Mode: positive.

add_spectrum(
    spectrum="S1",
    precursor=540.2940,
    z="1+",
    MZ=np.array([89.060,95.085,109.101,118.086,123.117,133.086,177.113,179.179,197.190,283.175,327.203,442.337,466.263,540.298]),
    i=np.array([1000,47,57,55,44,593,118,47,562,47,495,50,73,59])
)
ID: Ion C29H43NNaO7+, likely [M+Na]+ of C29H43NO7; structure open. Another ion of the same compound would help confirm this. It comes off at 9.6 min.
Assigned peaks: 540.298 = C29H43NNaO7+ (precursor); 283.175 = C12H27O7+; 197.190 = C13H25O+; 179.179 = C13H23+; 123.117 = C9H15+; 118.086 = C5H12NO2+; 109.101 = C8H13+; 95.085 = C7H11+

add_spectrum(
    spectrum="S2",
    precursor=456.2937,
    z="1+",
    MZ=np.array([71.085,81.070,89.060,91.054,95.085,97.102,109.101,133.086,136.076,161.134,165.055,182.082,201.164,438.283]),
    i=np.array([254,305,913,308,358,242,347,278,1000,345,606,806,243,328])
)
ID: Ion C22H43NNaO7+, likely [M+Na]+ of C22H43NO7; structure open. This scan alone may not settle the call. It comes off at 9.6 min.
Assigned peaks: 438.283 = C22H41NNaO6+ (loss of H2O); 201.164 = C15H21+; 182.082 = C9H12NO3+; 165.055 = C9H9O3+; 136.076 = C8H10NO+; 133.086 = C6H13O3+; 109.101 = C8H13+; 97.102 = C7H13+; 95.085 = C7H11+; 91.054 = C7H7+; 89.060 = C4H9O2+; 81.070 = C6H9+; 71.085 = C5H11+

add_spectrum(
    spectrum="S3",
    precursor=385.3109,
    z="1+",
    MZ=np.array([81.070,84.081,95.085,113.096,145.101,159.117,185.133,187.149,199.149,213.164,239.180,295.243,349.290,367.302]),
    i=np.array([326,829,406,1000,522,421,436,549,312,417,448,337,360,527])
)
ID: Precursor loses 2 H2O to 349.290. Low-mass fragments fit 159.117 C12H15+, 145.101 C11H13+, 113.096 C7H13O+, 95.085 C7H11+, 84.081 C5H10N+, 81.070 C6H9+. Possible markers: 84.081 (lysine or pipecolate immonium). It comes off at 9.7 min.

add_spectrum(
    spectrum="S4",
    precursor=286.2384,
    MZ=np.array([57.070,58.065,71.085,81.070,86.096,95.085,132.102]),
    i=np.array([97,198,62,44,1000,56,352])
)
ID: [M+H]+ of C16H31NO3; a weak lead is 2-(decanoylamino)hexanoic acid, CCCCCCCCCC(=O)NC(CCCC)C(=O)O or something close to it. It comes off at 9.8 min.
Ranked candidates for C16H31NO3 [M+H]+: 30% Leu-C10:0, CCCCCCCCCC(=O)NC(CC(C)C)C(=O)O; 4% 2-(decanoylamino)hexanoic acid, CCCCCCCCCC(=O)NC(CCCC)C(=O)O; 3% 2-(decanoylamino)-3-methylpentanoic acid, CCCCCCCCCC(=O)NC(C(=O)O)C(C)CC (in silico); 63% not listed
Assigned peaks: 132.102 = C6H14NO2+; 95.085 = C7H11+; 86.096 = C5H12N+; 81.070 = C6H9+; 71.085 = C5H11+; 58.065 = C3H8N+; 57.070 = C4H9+

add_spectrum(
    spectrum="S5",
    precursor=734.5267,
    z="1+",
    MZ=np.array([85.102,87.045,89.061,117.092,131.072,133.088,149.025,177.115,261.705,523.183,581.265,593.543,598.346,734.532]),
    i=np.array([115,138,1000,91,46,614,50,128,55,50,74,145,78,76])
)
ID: Best ion formula, uncertain: C35H76NO14+. This scan alone may not settle the call. It comes off at 9.8 min.

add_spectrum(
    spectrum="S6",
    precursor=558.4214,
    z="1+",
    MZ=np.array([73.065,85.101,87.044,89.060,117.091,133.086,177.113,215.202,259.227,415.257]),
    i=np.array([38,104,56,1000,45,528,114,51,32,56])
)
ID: Tentatively CCCCCCCCCOCCOCCOCCOCCOCCOCCOCCOCCOCCO (C27H56O10, [M+NH4]+). Class: Organooxygen compounds. It comes off at 9.8 min.
Ranked candidates for C27H56O10 [M+NH4]+: 69% CCCCCCCCCOCCOCCOCCOCCOCCOCCOCCOCCOCCO; 31% not listed
Assigned peaks: 177.113 = C8H17O4+; 133.086 = C6H13O3+; 117.091 = C6H13O2+; 89.060 = C4H9O2+; 87.044 = C4H7O2+; 85.101 = C6H13+

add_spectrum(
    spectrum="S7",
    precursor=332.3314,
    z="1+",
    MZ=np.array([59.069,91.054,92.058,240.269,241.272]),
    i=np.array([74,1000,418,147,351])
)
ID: [M]+ of C23H42N; a weak lead is Benzyl-dimethyl-tetradecylammonium, CCCCCCCCCCCCCC[N+](C)(C)Cc1ccccc1 or something close to it. It comes off at 9.8 min.
Ranked candidates for C23H42N [M]+: 67% Benzyl-dimethyl-tetradecylammonium, CCCCCCCCCCCCCC[N+](C)(C)Cc1ccccc1; 33% not listed
Assigned peaks: 240.269 = C16H34N+ (loss of C7H8); 91.054 = C7H7+

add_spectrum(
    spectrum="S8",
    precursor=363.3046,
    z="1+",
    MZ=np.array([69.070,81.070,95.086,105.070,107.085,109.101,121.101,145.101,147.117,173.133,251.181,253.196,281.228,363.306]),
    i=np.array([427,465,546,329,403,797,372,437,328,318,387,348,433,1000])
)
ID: Best ion formula, uncertain: C27H39+. It comes off at 9.6 min.
Assigned peaks: 363.306 = C27H39+ (precursor); 253.196 = C19H25+; 173.133 = C13H17+; 147.117 = C11H15+; 145.101 = C11H13+; 121.101 = C9H13+; 109.101 = C8H13+; 107.085 = C8H11+; 105.070 = C8H9+; 95.086 = C7H11+; 81.070 = C6H9+; 69.070 = C5H9+

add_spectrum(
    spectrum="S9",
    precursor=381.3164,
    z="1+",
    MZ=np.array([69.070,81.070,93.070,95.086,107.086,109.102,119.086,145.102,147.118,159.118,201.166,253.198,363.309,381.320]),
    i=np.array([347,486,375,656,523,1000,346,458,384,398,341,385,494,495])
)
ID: The ion is C27H41O+. This scan alone may not settle the call. It comes off at 9.6 min.

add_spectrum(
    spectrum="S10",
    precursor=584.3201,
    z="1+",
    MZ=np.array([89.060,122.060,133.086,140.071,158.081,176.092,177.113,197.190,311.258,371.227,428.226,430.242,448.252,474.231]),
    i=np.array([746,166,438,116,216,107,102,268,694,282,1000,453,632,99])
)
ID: Ion C31H47NNaO8+, likely [M+Na]+ of C31H47NO8; structure open. This scan alone may not settle the call. It comes off at 9.6 min.
Assigned peaks: 430.242 = C19H37NNaO8+; 428.226 = C19H35NNaO8+; 311.258 = C19H35O3+; 197.190 = C13H25O+; 176.092 = C7H14NO4+; 158.081 = C7H12NO3+; 140.071 = C7H10NO2+; 122.060 = C7H8NO+

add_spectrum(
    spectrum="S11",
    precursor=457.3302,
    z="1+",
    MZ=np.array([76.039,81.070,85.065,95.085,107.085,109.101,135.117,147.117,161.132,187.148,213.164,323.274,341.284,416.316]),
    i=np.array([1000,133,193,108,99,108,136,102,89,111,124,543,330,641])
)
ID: Low-mass fragments fit 161.132 C12H17+, 147.117 C11H15+, 135.117 C10H15+, 109.101 C8H13+, 107.085 C8H11+, 95.085 C7H11+, 85.065 C5H9O+, 81.070 C6H9+, 76.039 C2H6NO2+. It comes off at 9.6 min.

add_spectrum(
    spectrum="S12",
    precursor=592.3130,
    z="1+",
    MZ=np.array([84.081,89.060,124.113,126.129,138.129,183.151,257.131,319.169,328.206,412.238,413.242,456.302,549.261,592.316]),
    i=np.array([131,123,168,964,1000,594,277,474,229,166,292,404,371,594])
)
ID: Low-mass fragments fit 89.060 C4H9O2+, 84.081 C5H10N+. It comes off at 9.5 min.

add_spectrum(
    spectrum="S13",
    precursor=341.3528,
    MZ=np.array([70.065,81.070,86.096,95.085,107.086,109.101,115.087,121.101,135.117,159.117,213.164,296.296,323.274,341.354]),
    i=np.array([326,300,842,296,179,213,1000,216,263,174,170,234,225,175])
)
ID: Ion C21H45N2O+, likely [M+H]+ of C21H44N2O; structure open. This scan alone may not settle the call. It comes off at 9.6 min.
Assigned peaks: 341.354 = C21H45N2O+ (precursor); 135.117 = C10H15+; 121.101 = C9H13+; 115.087 = C5H11N2O+; 109.101 = C8H13+; 107.086 = C8H11+; 95.085 = C7H11+; 86.096 = C5H12N+; 81.070 = C6H9+; 70.065 = C4H8N+

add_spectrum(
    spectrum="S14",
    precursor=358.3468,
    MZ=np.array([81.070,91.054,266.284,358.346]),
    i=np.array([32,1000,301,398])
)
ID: Best ion formula, uncertain: C25H44N+. It comes off at 9.8 min.
Assigned peaks: 358.346 = C25H44N+ (precursor); 266.284 = C18H36N+ (loss of C7H8); 91.054 = C7H7+

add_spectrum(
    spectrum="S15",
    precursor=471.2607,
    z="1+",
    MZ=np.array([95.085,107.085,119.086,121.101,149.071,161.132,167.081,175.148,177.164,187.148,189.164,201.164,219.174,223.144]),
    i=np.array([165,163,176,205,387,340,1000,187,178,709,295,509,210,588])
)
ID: Ion C25H35N4O5+, likely [M+H]+ of C25H34N4O5; structure open. This scan alone may not settle the call. It comes off at 9.7 min.
Assigned peaks: 223.144 = C12H19N2O2+; 219.174 = C15H23O+; 201.164 = C15H21+; 189.164 = C14H21+; 187.148 = C14H19+; 177.164 = C13H21+; 175.148 = C13H19+; 167.081 = C8H11N2O2+; 161.132 = C12H17+; 149.071 = C8H9N2O+; 121.101 = C9H13+; 119.086 = C9H11+; 107.085 = C8H11+; 95.085 = C7H11+

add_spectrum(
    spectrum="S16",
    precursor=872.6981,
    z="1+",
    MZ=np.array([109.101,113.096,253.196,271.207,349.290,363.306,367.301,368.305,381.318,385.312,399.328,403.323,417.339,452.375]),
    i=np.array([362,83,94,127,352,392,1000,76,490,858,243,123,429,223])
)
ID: Low-mass fragments fit 113.096 C7H13O+, 109.101 C8H13+. It comes off at 9.7 min.

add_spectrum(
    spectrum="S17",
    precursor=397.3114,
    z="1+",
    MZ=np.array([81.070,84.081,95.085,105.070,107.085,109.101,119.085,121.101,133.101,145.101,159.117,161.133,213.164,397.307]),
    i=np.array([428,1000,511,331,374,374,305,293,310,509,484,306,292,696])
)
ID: Low-mass fragments fit 161.133 C12H17+, 159.117 C12H15+, 145.101 C11H13+, 133.101 C10H13+, 121.101 C9H13+, 119.085 C9H11+, 109.101 C8H13+, 107.085 C8H11+, 105.070 C8H9+, 95.085 C7H11+, 84.081 C5H10N+, 81.070 C6H9+. Possible markers: 84.081 (lysine or pipecolate immonium). It comes off at 9.6 min.

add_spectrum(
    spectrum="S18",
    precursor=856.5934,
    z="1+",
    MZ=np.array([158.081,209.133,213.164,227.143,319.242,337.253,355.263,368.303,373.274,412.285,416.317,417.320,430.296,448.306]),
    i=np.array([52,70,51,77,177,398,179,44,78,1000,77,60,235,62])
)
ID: [M+H]+ of C50H81NO10; a weak lead is CC(CCC(=O)OC1CCC2(C)C(C1)CC(O)C1C2CC(O)C2(C)C(C(C)CCC(=O)NCC(=O)O)CCC12)C1CCC2C3C(O)CC4CC(O)CCC4(C)C3CC(O)C12C or something close to it. Class: Steroids and steroid derivatives. It comes off at 9.6 min.
Ranked candidates for C50H81NO10 [M+H]+: 32% CC(CCC(=O)OC1CCC2(C)C(C1)CC(O)C1C2CC(O)C2(C)C(C(C)CCC(=O)NCC(=O)O)CCC12)C1CCC2C3C(O)CC4CC(O)CCC4(C)C3CC(O)C12C; 25% CC(CCC(=O)NCC(=O)OC1CCC2(C)C(C1)CC(O)C1C2CC(O)C2(C)C(C(C)CCC(=O)O)CCC12)C1CCC2C3C(O)CC4CC(O)CCC4(C)C3CC(O)C12C; 43% not listed
Assigned peaks: 448.306 = C26H42NO5+; 430.296 = C26H40NO4+; 417.320 = C23H45O6+; 416.317 = C26H42NO3+; 412.285 = C26H38NO3+; 373.274 = C24H37O3+; 355.263 = C24H35O2+; 337.253 = C24H33O+; 319.242 = C24H31+; 227.143 = C16H19O+; 213.164 = C16H21+; 209.133 = C16H17+; 158.081 = C7H12NO3+

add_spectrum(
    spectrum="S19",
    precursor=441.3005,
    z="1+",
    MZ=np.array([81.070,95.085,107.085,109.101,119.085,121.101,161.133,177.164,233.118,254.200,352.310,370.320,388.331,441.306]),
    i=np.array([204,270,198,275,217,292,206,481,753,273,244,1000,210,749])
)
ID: Low-mass fragments fit 161.133 C12H17+, 121.101 C9H13+, 119.085 C9H11+, 109.101 C8H13+, 107.085 C8H11+, 95.085 C7H11+, 81.070 C6H9+. It comes off at 9.5 min.

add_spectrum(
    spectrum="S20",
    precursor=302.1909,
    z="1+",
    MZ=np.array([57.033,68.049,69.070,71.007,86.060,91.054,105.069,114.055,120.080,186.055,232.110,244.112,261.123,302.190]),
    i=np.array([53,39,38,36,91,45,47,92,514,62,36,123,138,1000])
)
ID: Formula candidates: C22H24N+, score 0.78. If C22H24N+: main product ions: 244.112 C18H14N+, 120.080 C8H10N+, 105.069 C8H9+, 91.054 C7H7+, 69.070 C5H9+, 68.049 C4H6N+. It comes off at 9.9 min.

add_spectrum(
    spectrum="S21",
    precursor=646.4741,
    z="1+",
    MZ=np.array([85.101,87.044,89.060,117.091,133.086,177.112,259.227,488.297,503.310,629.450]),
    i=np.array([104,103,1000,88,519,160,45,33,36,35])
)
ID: Tentatively CCCCCCCCCOCCOCCOCCOCCOCCOCCOCCOCCOCCOCCOCCO (C31H64O12, [M+NH4]+). Class: Organooxygen compounds. It comes off at 9.8 min.
Ranked candidates for C31H64O12 [M+NH4]+: 68% CCCCCCCCCOCCOCCOCCOCCOCCOCCOCCOCCOCCOCCOCCO; 32% not listed
Assigned peaks: 259.227 = C15H31O3+; 177.112 = C8H17O4+; 133.086 = C6H13O3+; 117.091 = C6H13O2+; 89.060 = C4H9O2+; 87.044 = C4H7O2+; 85.101 = C6H13+

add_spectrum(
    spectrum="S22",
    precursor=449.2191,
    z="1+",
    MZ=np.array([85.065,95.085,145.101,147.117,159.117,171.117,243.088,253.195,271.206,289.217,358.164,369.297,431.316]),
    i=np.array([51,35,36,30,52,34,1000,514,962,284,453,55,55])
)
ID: Formula candidates: C25H29N4O4+, score 0.48. Low-mass fragments fit 159.117 C12H15+, 85.065 C5H9O+. It comes off at 9.7 min.

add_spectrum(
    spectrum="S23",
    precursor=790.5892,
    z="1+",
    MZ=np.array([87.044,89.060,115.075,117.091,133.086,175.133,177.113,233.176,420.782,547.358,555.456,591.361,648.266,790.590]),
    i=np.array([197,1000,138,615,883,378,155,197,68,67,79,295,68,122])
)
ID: Ion C39H84NO14+, likely [M+NH4]+ of C39H80O14; structure open. Class: Organooxygen compounds. This scan alone may not settle the call. It comes off at 9.9 min.
Ranked candidates for C39H80O14 [M+NH4]+: 19% CCCCCCCCCCCCCOCCOCCOCCOCCOCCOCCOCCOCCOCCOCCOCCOCCOCCO; 81% not listed
Assigned peaks: 790.590 = C39H84NO14+ (precursor); 591.361 = C26H55O14+; 233.176 = C12H25O4+; 177.113 = C8H17O4+; 175.133 = C9H19O3+; 133.086 = C6H13O3+; 117.091 = C6H13O2+; 115.075 = C6H11O2+; 89.060 = C4H9O2+; 87.044 = C4H7O2+

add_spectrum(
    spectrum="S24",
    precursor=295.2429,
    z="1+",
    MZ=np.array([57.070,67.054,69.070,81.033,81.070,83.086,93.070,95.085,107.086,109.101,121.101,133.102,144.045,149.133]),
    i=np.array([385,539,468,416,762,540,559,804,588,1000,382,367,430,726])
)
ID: Formula candidates: C22H31+, score 0.70. If C22H31+: fragments: 149.133 C11H17+, 133.102 C10H13+, 121.101 C9H13+, 109.101 C8H13+, 107.086 C8H11+, 95.085 C7H11+, 93.070 C7H9+, 83.086 C6H11+, 81.070 C6H9+, 69.070 C5H9+, 67.054 C5H7+, 57.070 C4H9+. It comes off at 9.7 min.

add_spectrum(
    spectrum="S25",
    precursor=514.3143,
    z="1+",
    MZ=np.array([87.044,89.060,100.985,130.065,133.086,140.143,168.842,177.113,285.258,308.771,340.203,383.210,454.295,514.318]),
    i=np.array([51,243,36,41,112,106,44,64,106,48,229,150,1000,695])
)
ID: Low-mass fragments fit 140.143 C9H18N+, 133.086 C6H13O3+, 89.060 C4H9O2+, 87.044 C4H7O2+. Possible markers: 89.060 (polyethylene glycol unit). It comes off at 9.6 min.

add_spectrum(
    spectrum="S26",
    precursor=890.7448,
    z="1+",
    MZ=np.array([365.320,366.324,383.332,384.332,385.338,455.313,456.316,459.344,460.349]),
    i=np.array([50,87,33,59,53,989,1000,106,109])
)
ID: The ion is C54H100NO8+. Another ion of the same compound would help confirm this. Much of the strong signal is not assigned to this ion. It comes off at 9.8 min.

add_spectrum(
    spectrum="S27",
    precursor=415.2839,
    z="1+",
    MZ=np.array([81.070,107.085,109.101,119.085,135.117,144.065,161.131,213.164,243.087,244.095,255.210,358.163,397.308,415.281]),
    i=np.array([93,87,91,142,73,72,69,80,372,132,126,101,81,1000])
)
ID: Best ion formula, uncertain: C24H40NaO4+. Class: Steroids and steroid derivatives. It comes off at 9.6 min.
Assigned peaks: 415.281 = C24H40NaO4+ (precursor); 255.210 = C19H27+; 213.164 = C16H21+; 135.117 = C10H15+; 119.085 = C9H11+; 109.101 = C8H13+; 107.085 = C8H11+; 81.070 = C6H9+

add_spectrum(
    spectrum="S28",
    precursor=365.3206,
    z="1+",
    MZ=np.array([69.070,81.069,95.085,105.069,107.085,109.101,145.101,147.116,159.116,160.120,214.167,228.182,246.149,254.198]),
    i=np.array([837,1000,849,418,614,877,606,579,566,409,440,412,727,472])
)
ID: Best ion formula, uncertain: C27H41+. It comes off at 9.8 min.
Assigned peaks: 159.116 = C12H15+; 147.116 = C11H15+; 145.101 = C11H13+; 109.101 = C8H13+; 107.085 = C8H11+; 105.069 = C8H9+; 95.085 = C7H11+; 81.069 = C6H9+; 69.070 = C5H9+

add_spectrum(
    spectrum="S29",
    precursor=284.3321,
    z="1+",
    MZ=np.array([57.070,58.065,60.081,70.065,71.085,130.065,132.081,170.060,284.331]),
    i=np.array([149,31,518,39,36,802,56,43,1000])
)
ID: Ion C19H42N+, likely [M]+ of C19H42N; structure open. It comes off at 9.8 min.

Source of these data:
Species: Burkholderia
MS platform: Orbitrap ID-X
Method: Orbitrap ID-X LC-MS/MS
Extract: butanol
Medium: 2S4G
Study: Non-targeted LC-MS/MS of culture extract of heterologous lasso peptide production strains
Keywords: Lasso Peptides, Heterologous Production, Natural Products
